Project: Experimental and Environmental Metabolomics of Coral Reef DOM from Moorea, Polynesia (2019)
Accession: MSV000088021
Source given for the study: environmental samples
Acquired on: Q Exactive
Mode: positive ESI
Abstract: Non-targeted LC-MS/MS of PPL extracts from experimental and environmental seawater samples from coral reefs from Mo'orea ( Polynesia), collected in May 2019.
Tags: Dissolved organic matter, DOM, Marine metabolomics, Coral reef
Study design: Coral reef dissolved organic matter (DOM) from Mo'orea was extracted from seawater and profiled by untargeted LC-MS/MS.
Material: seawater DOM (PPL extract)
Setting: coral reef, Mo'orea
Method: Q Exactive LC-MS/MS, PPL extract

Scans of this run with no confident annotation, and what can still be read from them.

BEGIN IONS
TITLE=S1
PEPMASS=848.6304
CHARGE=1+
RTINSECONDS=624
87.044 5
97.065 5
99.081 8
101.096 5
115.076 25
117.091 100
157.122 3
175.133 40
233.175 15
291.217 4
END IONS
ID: Likely CC(O)COC(C)COC(C)COC(C)COC(C)COC(C)COC(C)COC(C)COC(C)COC(C)COC(C)COC(C)COC(C)COC(C)CO (C42H86O15, [M+NH4]+). Class: Organooxygen compounds.
Possible structures for C42H86O15 [M+NH4]+ (probability): 78% CC(O)COC(C)COC(C)COC(C)COC(C)COC(C)COC(C)COC(C)COC(C)COC(C)COC(C)COC(C)COC(C)COC(C)CO; 22% something else
Peak formulas, by exact mass: m/z 87.044 C4H7O2+; m/z 97.065 C6H9O+; m/z 99.081 C6H11O+; m/z 101.096 C6H13O+; m/z 115.076 C6H11O2+; m/z 117.091 C6H13O2+; m/z 175.133 C9H19O3+; m/z 233.175 C12H25O4+

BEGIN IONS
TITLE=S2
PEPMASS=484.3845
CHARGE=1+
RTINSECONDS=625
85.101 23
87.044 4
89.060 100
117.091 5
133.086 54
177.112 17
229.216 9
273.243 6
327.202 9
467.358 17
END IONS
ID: Tentatively CCCCCCCCCCOCCOCCOCCOCCOCCOCCOCCO or a related isomer (C24H50O8, [M+NH4]+). Class: Organooxygen compounds.
Possible structures for C24H50O8 [M+NH4]+ (probability): 65% CCCCCCCCCCOCCOCCOCCOCCOCCOCCOCCO; 35% something else
Peak formulas, by exact mass: m/z 85.101 C6H13+; m/z 87.044 C4H7O2+; m/z 89.060 C4H9O2+; m/z 117.091 C6H13O2+; m/z 133.086 C6H13O3+; m/z 177.112 C8H17O4+; m/z 229.216 C14H29O2+; m/z 327.202 C14H31O8+; m/z 467.358 C24H51O8+

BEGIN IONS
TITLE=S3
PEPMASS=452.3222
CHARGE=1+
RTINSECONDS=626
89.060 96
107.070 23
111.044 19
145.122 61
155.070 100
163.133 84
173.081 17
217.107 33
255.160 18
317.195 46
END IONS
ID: Likely Bis[2-(2-butoxyethoxy)ethyl] hexandioate, CCCCOCCOCCOC(=O)CCCCC(=O)OCCOCCOCCCC (C22H42O8, [M+NH4]+).
Possible structures for C22H42O8 [M+NH4]+ (probability): 73% Bis[2-(2-butoxyethoxy)ethyl] hexandioate, CCCCOCCOCCOC(=O)CCCCC(=O)OCCOCCOCCCC; 27% something else
Peak formulas, by exact mass: m/z 89.060 C4H9O2+; m/z 107.070 C4H11O3+; m/z 111.044 C6H7O2+; m/z 145.122 C8H17O2+ (piece *CCOCCOCCCC); m/z 155.070 C8H11O3+; m/z 163.133 C8H19O3+ (piece *OCCOCCOCCCC); m/z 173.081 C8H13O4+; m/z 217.107 C10H17O5+

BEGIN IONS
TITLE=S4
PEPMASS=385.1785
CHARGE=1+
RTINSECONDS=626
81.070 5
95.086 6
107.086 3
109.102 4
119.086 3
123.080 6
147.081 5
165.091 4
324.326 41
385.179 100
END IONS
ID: By mass alone: 165.091 C10H13O2+, 123.080 C8H11O+, 119.086 C9H11+, 109.102 C8H13+, 107.086 C8H11+, 95.086 C7H11+, 81.070 C6H9+. No confident formula. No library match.

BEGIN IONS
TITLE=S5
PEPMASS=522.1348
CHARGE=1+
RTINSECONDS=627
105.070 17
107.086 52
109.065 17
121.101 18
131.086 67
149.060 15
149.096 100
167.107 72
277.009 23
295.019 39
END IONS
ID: By mass alone: 167.107 C10H15O2+, 149.096 C10H13O+, 131.086 C10H11+, 121.101 C9H13+, 109.065 C7H9O+, 107.086 C8H11+, 105.070 C8H9+. Candidate ion formulas, none certain: C18H30NNaO13P+ (score 0.18, explains 100%). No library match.

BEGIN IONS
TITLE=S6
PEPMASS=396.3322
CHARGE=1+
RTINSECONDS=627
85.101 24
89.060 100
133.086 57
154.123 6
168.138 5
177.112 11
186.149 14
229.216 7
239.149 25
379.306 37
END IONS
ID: Tentatively 2-[2-[2-[2-(2-decoxyethoxy)ethoxy]ethoxy]ethoxy]ethanol, CCCCCCCCCCOCCOCCOCCOCCOCCO or a related isomer (C20H42O6, [M+NH4]+). Class: Organooxygen compounds.
Possible structures for C20H42O6 [M+NH4]+ (probability): 50% 2-[2-[2-[2-(2-decoxyethoxy)ethoxy]ethoxy]ethoxy]ethanol, CCCCCCCCCCOCCOCCOCCOCCOCCO; 6% CCCCC(C)CCCCOCCOCCOCCOCCOCCO; 5% CCCCCCC(C)CCOCCOCCOCCOCCOCCO; 4% CC(C)CCCCCCCOCCOCCOCCOCCOCCO; 4% CCCCCC(C)CCCOCCOCCOCCOCCOCCO; 31% something else
Peak formulas, by exact mass: m/z 85.101 C6H13+; m/z 89.060 C4H9O2+; m/z 133.086 C6H13O3+; m/z 154.123 C9H16NO+; m/z 168.138 C10H18NO+; m/z 177.112 C8H17O4+; m/z 186.149 C10H20NO2+; m/z 239.149 C10H23O6+; m/z 379.306 C20H43O6+

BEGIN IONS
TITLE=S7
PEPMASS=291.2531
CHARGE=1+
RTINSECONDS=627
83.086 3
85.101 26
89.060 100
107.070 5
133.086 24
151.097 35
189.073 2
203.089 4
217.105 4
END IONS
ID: Tentatively 2-[2-(2-decoxyethoxy)ethoxy]ethanol, CCCCCCCCCCOCCOCCOCCO or a related isomer (C16H34O4, [M+H]+).
Possible structures for C16H34O4 [M+H]+ (probability): 55% 2-[2-(2-decoxyethoxy)ethoxy]ethanol, CCCCCCCCCCOCCOCCOCCO; 7% 2-[2-[2-(8-methylnonoxy)ethoxy]ethoxy]ethanol, CC(C)CCCCCCCOCCOCCOCCO; 3% 2-[2-[2-(3-methylnonoxy)ethoxy]ethoxy]ethanol, CCCCCCC(C)CCOCCOCCOCCO; 3% 2-[2-[2-(7-methylnonoxy)ethoxy]ethoxy]ethanol, CCC(C)CCCCCCOCCOCCOCCO; 32% something else
Peak formulas, by exact mass: m/z 85.101 C6H13+; m/z 107.070 C4H11O3+; m/z 151.097 C6H15O4+

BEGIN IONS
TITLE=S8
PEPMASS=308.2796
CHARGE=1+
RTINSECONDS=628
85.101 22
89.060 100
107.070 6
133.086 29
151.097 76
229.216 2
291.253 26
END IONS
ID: Tentatively 2-[2-(2-decoxyethoxy)ethoxy]ethanol, CCCCCCCCCCOCCOCCOCCO or a related isomer (C16H34O4, [M+NH4]+). Class: Organooxygen compounds.
Possible structures for C16H34O4 [M+NH4]+ (probability): 56% 2-[2-(2-decoxyethoxy)ethoxy]ethanol, CCCCCCCCCCOCCOCCOCCO; 11% 2-[2-[2-(8-methylnonoxy)ethoxy]ethoxy]ethanol, CC(C)CCCCCCCOCCOCCOCCO; 33% something else
Peak formulas, by exact mass: m/z 85.101 C6H13+; m/z 107.070 C4H11O3+; m/z 151.097 C6H15O4+; m/z 291.253 C16H35O4+

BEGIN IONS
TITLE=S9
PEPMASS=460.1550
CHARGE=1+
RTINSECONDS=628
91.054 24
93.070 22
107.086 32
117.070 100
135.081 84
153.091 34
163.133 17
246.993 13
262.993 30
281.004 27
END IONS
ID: By mass alone: 163.133 C8H19O3+, 153.091 C9H13O2+, 135.081 C9H11O+, 117.070 C9H9+, 107.086 C8H11+, 93.070 C7H9+, 91.054 C7H7+. No confident formula. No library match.

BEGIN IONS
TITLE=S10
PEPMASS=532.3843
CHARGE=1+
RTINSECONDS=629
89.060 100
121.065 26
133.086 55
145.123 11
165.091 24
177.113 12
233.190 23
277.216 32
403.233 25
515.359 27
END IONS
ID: Likely CC(C)(C)CC(C)(C)c1ccc(OCCOCCOCCOCCOCCOCCOCCO)cc1 (C28H50O8, [M+NH4]+). Class: Benzene and substituted derivatives.
Possible structures for C28H50O8 [M+NH4]+ (probability): 77% CC(C)(C)CC(C)(C)c1ccc(OCCOCCOCCOCCOCCOCCOCCO)cc1; 23% something else
Peak formulas, by exact mass: m/z 121.065 C8H9O+; m/z 145.123 C8H17O2+; m/z 165.091 C10H13O2+; m/z 233.190 C16H25O+ (piece *CCOc1ccc(C(C)(C)CC(C)(C)C)cc1); m/z 277.216 C18H29O2+ (piece *CCOCCOc1ccc(C(C)(C)CC(C)(C)C)cc1); m/z 403.233 C20H35O8+ (piece *c1ccc(OCCOCCOCCOCCOCCOCCOCCO)cc1); m/z 515.359 C28H51O8+

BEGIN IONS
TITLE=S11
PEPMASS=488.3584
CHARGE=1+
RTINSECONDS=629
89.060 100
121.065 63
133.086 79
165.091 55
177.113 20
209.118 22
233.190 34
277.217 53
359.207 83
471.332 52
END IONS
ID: Likely CC(C)(C)CC(C)(C)c1ccc(OCCOCCOCCOCCOCCOCCO)cc1 (C26H46O7, [M+NH4]+). Class: Benzene and substituted derivatives.
Possible structures for C26H46O7 [M+NH4]+ (probability): 77% CC(C)(C)CC(C)(C)c1ccc(OCCOCCOCCOCCOCCOCCO)cc1; 23% something else
Peak formulas, by exact mass: m/z 121.065 C8H9O+; m/z 165.091 C10H13O2+; m/z 209.118 C12H17O3+; m/z 233.190 C16H25O+ (piece *CCOc1ccc(C(C)(C)CC(C)(C)C)cc1); m/z 359.207 C18H31O7+ (piece *c1ccc(OCCOCCOCCOCCOCCOCCO)cc1); m/z 471.332 C26H47O7+

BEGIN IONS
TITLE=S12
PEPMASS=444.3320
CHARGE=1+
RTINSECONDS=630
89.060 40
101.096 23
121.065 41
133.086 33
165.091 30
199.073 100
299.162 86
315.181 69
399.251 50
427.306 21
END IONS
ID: Ion formula C24H46NO6+; adduct and structure open.
Peak formulas, by exact mass: m/z 101.096 C6H13O+; m/z 121.065 C8H9O+; m/z 165.091 C10H13O2+; m/z 315.181 C16H27O6+; m/z 427.306 C24H43O6+

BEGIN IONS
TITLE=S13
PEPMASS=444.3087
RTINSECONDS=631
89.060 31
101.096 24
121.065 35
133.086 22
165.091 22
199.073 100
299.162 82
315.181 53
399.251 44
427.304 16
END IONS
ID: Best ion formula, uncertain: C20H47NO7P+. A better scan would help confirm this.
Peak formulas, by exact mass: m/z 89.060 C4H9O2+; m/z 101.096 C6H13O+; m/z 121.065 C8H9O+; m/z 133.086 C6H13O3+; m/z 165.091 C10H13O2+; m/z 199.073 C6H16O5P+; m/z 299.162 C12H28O6P+; m/z 399.251 C18H40O7P+

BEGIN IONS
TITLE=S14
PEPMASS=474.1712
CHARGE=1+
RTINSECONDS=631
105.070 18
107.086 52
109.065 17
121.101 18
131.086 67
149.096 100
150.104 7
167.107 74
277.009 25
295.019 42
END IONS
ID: By mass alone: 167.107 C10H15O2+, 149.096 C10H13O+, 131.086 C10H11+, 121.101 C9H13+, 109.065 C7H9O+, 107.086 C8H11+, 105.070 C8H9+. No confident formula. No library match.

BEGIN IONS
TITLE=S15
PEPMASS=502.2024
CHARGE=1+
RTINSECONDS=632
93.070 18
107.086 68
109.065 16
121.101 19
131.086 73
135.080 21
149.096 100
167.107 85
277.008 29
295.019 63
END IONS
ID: By mass alone: 167.107 C10H15O2+, 149.096 C10H13O+, 135.080 C9H11O+, 131.086 C10H11+, 121.101 C9H13+, 109.065 C7H9O+, 107.086 C8H11+, 93.070 C7H9+. No confident formula. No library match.

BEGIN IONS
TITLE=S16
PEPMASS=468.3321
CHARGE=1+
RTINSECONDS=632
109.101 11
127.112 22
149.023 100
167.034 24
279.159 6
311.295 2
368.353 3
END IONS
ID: Best ion formula, uncertain: C26H46NO6+.
Peak formulas, by exact mass: m/z 109.101 C8H13+; m/z 127.112 C8H15O+; m/z 149.023 C8H5O3+; m/z 167.034 C8H7O4+; m/z 279.159 C16H23O4+

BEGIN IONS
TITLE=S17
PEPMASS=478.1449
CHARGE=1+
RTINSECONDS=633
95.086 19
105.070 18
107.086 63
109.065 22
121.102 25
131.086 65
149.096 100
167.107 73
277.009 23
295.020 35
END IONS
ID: By mass alone: 167.107 C10H15O2+, 149.096 C10H13O+, 131.086 C10H11+, 121.102 C9H13+, 109.065 C7H9O+, 107.086 C8H11+, 105.070 C8H9+, 95.086 C7H11+. No confident formula. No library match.

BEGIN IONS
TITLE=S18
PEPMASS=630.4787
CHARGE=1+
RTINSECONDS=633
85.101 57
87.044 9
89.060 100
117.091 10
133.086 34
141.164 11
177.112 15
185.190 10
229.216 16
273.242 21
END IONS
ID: Tentatively CCCCCCCCCCCOCCOCCOCCOCCOCCOCCOCCOCCOCCOCCO or a related isomer (C31H64O11, [M+NH4]+). Class: Organooxygen compounds.
Peak formulas, by exact mass: m/z 85.101 C6H13+; m/z 87.044 C4H7O2+; m/z 89.060 C4H9O2+; m/z 117.091 C6H13O2+; m/z 133.086 C6H13O3+; m/z 141.164 C10H21+; m/z 177.112 C8H17O4+; m/z 185.190 C12H25O+; m/z 229.216 C14H29O2+; m/z 273.242 C16H33O3+

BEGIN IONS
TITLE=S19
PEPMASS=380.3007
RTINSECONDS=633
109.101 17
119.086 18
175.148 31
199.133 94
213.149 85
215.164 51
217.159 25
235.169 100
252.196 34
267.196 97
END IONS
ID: Likely formula C19H38O6 ([M+NH4]+, ion C19H42NO6+). A better scan would help confirm this.
Peak formulas, by exact mass: m/z 109.101 C8H13+; m/z 119.086 C9H11+; m/z 175.148 C13H19+; m/z 199.133 C11H19O3+; m/z 267.196 C16H27O3+

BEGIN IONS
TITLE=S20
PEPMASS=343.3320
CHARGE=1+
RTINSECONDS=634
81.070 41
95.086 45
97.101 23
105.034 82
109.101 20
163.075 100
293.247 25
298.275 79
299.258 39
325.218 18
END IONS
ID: Losses from the precursor: C2H7N to 298.275. Candidate ion formulas, none certain: C20H43N2O2+ (score 0.50, explains 81%). Top candidate: [M+H]+ of C20H42N2O2. Assuming C20H43N2O2+: assigned ions: 298.275 C18H36NO2+, 109.101 C8H13+, 97.101 C7H13+, 95.086 C7H11+, 81.070 C6H9+. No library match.

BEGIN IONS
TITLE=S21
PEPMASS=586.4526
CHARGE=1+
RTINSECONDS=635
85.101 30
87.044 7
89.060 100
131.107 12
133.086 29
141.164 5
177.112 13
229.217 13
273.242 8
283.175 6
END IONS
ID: Tentatively CCCCCCCCCCCOCCOCCOCCOCCOCCOCCOCCOCCOCCO or a related isomer (C29H60O10, [M+NH4]+).
Peak formulas, by exact mass: m/z 85.101 C6H13+; m/z 87.044 C4H7O2+; m/z 89.060 C4H9O2+; m/z 131.107 C7H15O2+; m/z 133.086 C6H13O3+; m/z 141.164 C10H21+; m/z 177.112 C8H17O4+; m/z 229.217 C14H29O2+; m/z 273.242 C16H33O3+; m/z 283.175 C12H27O7+

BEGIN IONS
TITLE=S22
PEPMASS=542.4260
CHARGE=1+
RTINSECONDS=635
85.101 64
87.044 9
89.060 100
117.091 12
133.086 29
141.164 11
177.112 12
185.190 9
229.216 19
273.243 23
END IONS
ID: Tentatively CCCCCCCCCCCOCCOCCOCCOCCOCCOCCOCCOCCO or a related isomer (C27H56O9, [M+NH4]+). Class: Organooxygen compounds.
Peak formulas, by exact mass: m/z 85.101 C6H13+; m/z 87.044 C4H7O2+; m/z 89.060 C4H9O2+; m/z 117.091 C6H13O2+; m/z 133.086 C6H13O3+; m/z 141.164 C10H21+; m/z 177.112 C8H17O4+; m/z 185.190 C12H25O+; m/z 229.216 C14H29O2+; m/z 273.243 C16H33O3+

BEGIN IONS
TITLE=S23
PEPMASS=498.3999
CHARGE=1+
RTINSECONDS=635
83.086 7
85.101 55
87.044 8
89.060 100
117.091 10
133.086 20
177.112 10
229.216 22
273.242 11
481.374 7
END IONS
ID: Tentatively CCCCCCCCCCCOCCOCCOCCOCCOCCOCCOCCO or a related isomer (C25H52O8, [M+NH4]+). Class: Organooxygen compounds.
Peak formulas, by exact mass: m/z 83.086 C6H11+; m/z 85.101 C6H13+; m/z 87.044 C4H7O2+; m/z 89.060 C4H9O2+; m/z 117.091 C6H13O2+; m/z 133.086 C6H13O3+; m/z 177.112 C8H17O4+; m/z 229.216 C14H29O2+; m/z 273.242 C16H33O3+; m/z 481.374 C25H53O8+

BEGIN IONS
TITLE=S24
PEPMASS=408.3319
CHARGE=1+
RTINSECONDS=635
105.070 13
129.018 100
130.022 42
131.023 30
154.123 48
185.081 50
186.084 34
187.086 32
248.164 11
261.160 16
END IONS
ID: Ion formula C21H46NO6+; adduct and structure open. A better scan would help confirm this.
Peak formulas, by exact mass: m/z 105.070 C8H9+; m/z 129.018 C5H5O4+; m/z 154.123 C9H16NO+; m/z 185.081 C9H13O4+

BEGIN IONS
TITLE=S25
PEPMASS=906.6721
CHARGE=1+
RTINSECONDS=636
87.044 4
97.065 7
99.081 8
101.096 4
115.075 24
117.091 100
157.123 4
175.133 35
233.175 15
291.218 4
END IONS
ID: Likely CC(O)COC(C)COC(C)COC(C)COC(C)COC(C)COC(C)COC(C)COC(C)COC(C)COC(C)COC(C)COC(C)COC(C)COC(C)CO (C45H92O16, [M+NH4]+). Class: Organooxygen compounds.
Possible structures for C45H92O16 [M+NH4]+ (probability): 77% CC(O)COC(C)COC(C)COC(C)COC(C)COC(C)COC(C)COC(C)COC(C)COC(C)COC(C)COC(C)COC(C)COC(C)COC(C)CO; 23% something else
Peak formulas, by exact mass: m/z 97.065 C6H9O+; m/z 99.081 C6H11O+; m/z 115.075 C6H11O2+; m/z 117.091 C6H13O2+; m/z 157.123 C9H17O2+; m/z 175.133 C9H19O3+; m/z 233.175 C12H25O4+; m/z 291.218 C15H31O5+

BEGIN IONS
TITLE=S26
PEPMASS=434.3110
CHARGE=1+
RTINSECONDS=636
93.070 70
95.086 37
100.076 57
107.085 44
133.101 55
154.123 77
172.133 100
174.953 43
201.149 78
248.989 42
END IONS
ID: Best ion formula, uncertain: C22H44NO7+.
Peak formulas, by exact mass: m/z 93.070 C7H9+; m/z 95.086 C7H11+; m/z 107.085 C8H11+; m/z 133.101 C10H13+; m/z 154.123 C9H16NO+; m/z 172.133 C9H18NO2+; m/z 201.149 C11H21O3+

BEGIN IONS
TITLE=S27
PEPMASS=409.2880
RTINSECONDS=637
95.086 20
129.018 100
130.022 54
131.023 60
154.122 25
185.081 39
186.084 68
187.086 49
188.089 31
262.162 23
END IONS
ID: By mass alone: 154.122 C9H16NO+, 129.018 C5H5O4+, 95.086 C7H11+. No confident formula. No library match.

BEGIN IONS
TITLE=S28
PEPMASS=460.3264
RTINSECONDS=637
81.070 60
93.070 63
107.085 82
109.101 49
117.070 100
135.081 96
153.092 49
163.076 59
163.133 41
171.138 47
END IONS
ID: Candidate ion formulas, none certain: C24H46NO7+ (score 0.69, explains 91%). Assuming C24H46NO7+: assigned ions: 171.138 C10H19O2+, 163.133 C8H19O3+, 163.076 C10H11O2+, 153.092 C9H13O2+, 135.081 C9H11O+, 117.070 C9H9+, 109.101 C8H13+, 107.085 C8H11+, 93.070 C7H9+, 81.070 C6H9+. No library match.

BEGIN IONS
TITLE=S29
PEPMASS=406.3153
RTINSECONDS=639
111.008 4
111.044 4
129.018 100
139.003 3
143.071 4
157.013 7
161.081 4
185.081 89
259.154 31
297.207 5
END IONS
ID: Likely formula C21H40O6 ([M+NH4]+, ion C21H44NO6+). A better scan would help confirm this.
Possible structures for C21H40O6 [M+NH4]+ (probability): 12% CCCCOCCOCCOC(=O)CCCCCCCCCCCC(=O)O (in silico); 88% something else
Peak formulas, by exact mass: m/z 111.008 C5H3O3+; m/z 129.018 C5H5O4+; m/z 143.071 C7H11O3+; m/z 161.081 C7H13O4+; m/z 185.081 C9H13O4+

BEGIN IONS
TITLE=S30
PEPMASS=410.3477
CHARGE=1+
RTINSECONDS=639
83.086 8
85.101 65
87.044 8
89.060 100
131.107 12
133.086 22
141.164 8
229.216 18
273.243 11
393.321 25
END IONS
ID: Tentatively 2-[2-[2-[2-(2-undecoxyethoxy)ethoxy]ethoxy]ethoxy]ethanol, CCCCCCCCCCCOCCOCCOCCOCCOCCO or a related isomer (C21H44O6, [M+NH4]+). Class: Organooxygen compounds.
Peak formulas, by exact mass: m/z 83.086 C6H11+; m/z 85.101 C6H13+; m/z 87.044 C4H7O2+; m/z 131.107 C7H15O2+; m/z 141.164 C10H21+; m/z 393.321 C21H45O6+

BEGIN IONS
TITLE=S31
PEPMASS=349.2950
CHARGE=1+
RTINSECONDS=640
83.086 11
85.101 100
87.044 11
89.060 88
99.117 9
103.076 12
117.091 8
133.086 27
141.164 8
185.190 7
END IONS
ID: Likely formula C19H40O5 ([M+H]+, ion C19H41O5+). Class: Organooxygen compounds.
Possible structures for C19H40O5 [M+H]+ (probability): 8% CCCCCCCCCCOCCOCCOCCOCC(C)O (in silico); 3% CCCCCCCCCCOCC(C)OCCOCCOCCO (in silico); 3% CCCCCCCCCCOCCOCCOCCOCCCO (in silico); 86% something else
Peak formulas, by exact mass: m/z 83.086 C6H11+; m/z 85.101 C6H13+; m/z 87.044 C4H7O2+; m/z 99.117 C7H15+; m/z 103.076 C5H11O2+; m/z 117.091 C6H13O2+; m/z 141.164 C10H21+; m/z 185.190 C12H25O+

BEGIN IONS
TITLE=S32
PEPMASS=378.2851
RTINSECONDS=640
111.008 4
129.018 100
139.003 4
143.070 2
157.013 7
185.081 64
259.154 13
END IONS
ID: Likely formula C19H36O6 ([M+NH4]+, ion C19H40NO6+).
Peak formulas, by exact mass: m/z 129.018 C5H5O4+; m/z 185.081 C9H13O4+

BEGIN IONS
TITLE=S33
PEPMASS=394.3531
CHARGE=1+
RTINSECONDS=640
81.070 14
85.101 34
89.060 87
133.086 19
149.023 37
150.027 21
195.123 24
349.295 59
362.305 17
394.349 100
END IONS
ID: Losses from the precursor: C2H7N to 349.295. By mass alone: 133.086 C6H13O3+, 89.060 C4H9O2+, 85.101 C6H13+, 81.070 C6H9+. No confident formula. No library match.

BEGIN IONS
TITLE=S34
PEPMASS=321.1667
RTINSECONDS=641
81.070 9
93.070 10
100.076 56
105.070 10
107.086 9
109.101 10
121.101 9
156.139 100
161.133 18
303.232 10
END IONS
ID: Best ion formula, uncertain: C16H26NaO5+. This ion alone may not settle the call. Some main peaks are unassigned, so the spectrum may be mixed.
